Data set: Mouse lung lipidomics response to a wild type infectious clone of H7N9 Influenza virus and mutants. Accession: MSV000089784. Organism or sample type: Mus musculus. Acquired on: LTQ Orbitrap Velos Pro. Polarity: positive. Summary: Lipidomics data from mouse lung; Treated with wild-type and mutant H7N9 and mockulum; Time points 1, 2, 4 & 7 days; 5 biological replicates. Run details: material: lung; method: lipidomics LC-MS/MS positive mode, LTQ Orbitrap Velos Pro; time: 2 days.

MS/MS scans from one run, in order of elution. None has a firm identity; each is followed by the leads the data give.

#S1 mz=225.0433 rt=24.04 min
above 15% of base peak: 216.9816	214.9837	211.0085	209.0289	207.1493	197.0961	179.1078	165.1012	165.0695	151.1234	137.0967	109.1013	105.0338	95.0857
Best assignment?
Unknown.

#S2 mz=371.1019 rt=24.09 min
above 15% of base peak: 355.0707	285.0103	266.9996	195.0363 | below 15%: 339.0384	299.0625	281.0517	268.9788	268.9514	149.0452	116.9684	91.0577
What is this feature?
Reads as siloxane background ion. Confidence 0.95.

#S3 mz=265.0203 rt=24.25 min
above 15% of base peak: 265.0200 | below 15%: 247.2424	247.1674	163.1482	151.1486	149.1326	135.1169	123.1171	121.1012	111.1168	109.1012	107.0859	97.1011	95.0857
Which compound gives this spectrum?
No confident match or formula.

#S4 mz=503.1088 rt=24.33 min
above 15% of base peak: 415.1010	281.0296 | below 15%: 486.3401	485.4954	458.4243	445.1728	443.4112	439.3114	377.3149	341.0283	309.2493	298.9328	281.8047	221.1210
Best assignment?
Reads as siloxane background ion. A better scan would help confirm this. Confidence 0.93.

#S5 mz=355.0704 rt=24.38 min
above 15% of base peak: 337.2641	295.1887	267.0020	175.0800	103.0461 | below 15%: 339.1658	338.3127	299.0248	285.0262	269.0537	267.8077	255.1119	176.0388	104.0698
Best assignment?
Reads as siloxane background ion. A better scan would help confirm this. Confidence 0.93.

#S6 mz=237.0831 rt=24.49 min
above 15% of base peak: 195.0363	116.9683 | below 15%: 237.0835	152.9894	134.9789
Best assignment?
Probably not a sample metabolite as such: calcium adduct ion, CaC8H21O3S+. Confidence 0.93.

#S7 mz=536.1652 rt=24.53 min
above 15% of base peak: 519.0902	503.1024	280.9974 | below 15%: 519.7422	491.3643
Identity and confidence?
Reads as siloxane background ion. A better scan would help confirm this. Confidence 0.93.

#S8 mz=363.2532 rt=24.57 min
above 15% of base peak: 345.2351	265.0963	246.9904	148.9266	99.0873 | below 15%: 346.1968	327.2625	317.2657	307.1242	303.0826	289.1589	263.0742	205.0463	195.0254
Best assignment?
Composition C22H35O4+; not identified further. A better scan would help confirm this. Some main peaks are unassigned, so the spectrum may be mixed.

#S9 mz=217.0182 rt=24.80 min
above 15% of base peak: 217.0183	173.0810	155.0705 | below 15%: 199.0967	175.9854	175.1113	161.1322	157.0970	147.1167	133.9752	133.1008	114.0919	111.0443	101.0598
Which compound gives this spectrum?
Small ions: 111.0443 C6H7O2+.

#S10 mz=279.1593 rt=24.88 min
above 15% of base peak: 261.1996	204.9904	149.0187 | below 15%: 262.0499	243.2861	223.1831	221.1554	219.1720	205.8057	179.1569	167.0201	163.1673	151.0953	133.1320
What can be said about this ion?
Composition C16H23O4+; not identified further. A better scan would help confirm this. Some main peaks are unassigned, so the spectrum may be mixed.

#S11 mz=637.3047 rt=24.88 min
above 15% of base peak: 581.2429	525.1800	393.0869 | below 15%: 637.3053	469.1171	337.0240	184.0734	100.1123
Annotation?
Neutral losses: C4H8 to 581.2429. Formula candidates: C27H50NaO15+ (score 0.23, explains 95%).

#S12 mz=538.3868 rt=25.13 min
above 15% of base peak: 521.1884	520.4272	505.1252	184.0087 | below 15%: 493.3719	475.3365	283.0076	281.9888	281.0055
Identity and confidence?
Composition C27H57NO7P+; not identified further. A better scan would help confirm this. Some main peaks are unassigned, so the spectrum may be mixed.

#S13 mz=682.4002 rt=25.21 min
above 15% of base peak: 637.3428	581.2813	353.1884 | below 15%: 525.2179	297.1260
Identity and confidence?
Neutral losses: C2H7N to 637.3428.

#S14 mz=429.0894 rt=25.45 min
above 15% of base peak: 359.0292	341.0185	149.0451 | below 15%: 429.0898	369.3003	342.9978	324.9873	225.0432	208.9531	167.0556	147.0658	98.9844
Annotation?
Reads as siloxane background ion. Confidence 0.95.

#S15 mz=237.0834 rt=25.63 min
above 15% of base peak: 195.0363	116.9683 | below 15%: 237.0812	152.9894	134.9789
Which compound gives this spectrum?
Probably not a sample metabolite as such: calcium adduct ion, CaC8H21O3S+. Confidence 0.93.

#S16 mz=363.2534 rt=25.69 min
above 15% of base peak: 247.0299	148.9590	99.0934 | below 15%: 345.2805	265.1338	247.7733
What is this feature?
Composition C22H35O4+; not identified further. A better scan would help confirm this. Some main peaks are unassigned, so the spectrum may be mixed.

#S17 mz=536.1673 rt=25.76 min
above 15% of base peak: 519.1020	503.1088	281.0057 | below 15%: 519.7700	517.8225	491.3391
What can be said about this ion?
Reads as siloxane background ion. A better scan would help confirm this. Confidence 0.93.

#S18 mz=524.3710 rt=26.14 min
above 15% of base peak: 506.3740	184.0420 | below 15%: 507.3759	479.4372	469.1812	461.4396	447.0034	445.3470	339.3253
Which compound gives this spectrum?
Best ion formula, uncertain: C26H55NO7P+. Some main peaks are unassigned, so the spectrum may be mixed.

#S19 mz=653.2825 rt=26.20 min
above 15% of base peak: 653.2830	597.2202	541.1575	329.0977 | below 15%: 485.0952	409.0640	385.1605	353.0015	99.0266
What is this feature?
Neutral losses: C4H8 to 597.2202. Formula candidates: C36H42N2NaO8+ (score 0.13, explains 95%).

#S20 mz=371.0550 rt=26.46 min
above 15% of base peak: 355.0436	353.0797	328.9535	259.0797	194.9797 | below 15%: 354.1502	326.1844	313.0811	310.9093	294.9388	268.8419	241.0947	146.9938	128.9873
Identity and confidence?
Reads as metal adduct ion. A better scan would help confirm this. Confidence 0.73.

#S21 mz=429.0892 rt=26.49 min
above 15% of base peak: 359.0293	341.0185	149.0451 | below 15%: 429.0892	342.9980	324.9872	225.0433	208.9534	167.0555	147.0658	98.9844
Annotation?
Reads as siloxane background ion. Confidence 0.95.

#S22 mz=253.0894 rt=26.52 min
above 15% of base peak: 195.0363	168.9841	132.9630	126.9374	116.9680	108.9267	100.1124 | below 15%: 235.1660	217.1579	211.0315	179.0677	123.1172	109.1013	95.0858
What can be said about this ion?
Small ions: 123.1172 C9H15+, 109.1013 C8H13+, 95.0858 C7H11+.

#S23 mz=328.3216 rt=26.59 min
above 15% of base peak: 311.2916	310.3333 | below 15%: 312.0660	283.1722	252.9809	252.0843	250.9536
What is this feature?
Composition C20H42NO2+; not identified further.

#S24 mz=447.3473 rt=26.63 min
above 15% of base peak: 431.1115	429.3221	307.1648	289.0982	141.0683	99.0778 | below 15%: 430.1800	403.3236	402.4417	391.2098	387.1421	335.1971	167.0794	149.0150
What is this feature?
Best ion formula, uncertain: C28H47O4+. A better scan would help confirm this. Some main peaks are unassigned, so the spectrum may be mixed.

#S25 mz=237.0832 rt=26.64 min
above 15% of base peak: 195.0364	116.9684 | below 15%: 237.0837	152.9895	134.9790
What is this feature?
Probably not a sample metabolite as such: calcium adduct ion, CaC8H21O3S+. Confidence 0.93.

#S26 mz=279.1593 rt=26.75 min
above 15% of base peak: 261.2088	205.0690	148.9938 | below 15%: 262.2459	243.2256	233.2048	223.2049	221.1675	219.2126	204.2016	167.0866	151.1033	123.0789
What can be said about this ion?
Composition C16H23O4+; not identified further. A better scan would help confirm this. Some main peaks are unassigned, so the spectrum may be mixed.

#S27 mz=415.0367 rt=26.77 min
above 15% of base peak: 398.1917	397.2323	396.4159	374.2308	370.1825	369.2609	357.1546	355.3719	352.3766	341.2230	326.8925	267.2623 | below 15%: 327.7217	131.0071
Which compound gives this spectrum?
Reads as inorganic or metal-containing ion. A better scan would help confirm this. Confidence 0.78.

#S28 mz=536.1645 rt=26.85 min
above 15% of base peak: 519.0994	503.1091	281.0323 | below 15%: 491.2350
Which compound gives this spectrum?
Reads as siloxane background ion. A better scan would help confirm this. Confidence 0.93.

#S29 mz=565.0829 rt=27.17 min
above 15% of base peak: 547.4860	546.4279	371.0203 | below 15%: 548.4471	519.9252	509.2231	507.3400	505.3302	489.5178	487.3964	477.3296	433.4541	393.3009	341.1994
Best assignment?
Tentatively dTDP-D-glucose, Cc1cn(C2CC(O)C(COP(=O)(O)OP(=O)(O)OC3OC(CO)C(O)C(O)C3O)O2)c(=O)[nH]c1=O or a related isomer (C16H26N2O16P2, [M+H]+). Confidence 0.58.
Structure candidates for C16H26N2O16P2 [M+H]+, most likely first: 0.58 dTDP-D-glucose, Cc1cn(C2CC(O)C(COP(=O)(O)OP(=O)(O)OC3OC(CO)C(O)C(O)C3O)O2)c(=O)[nH]c1=O; 0.42 something else
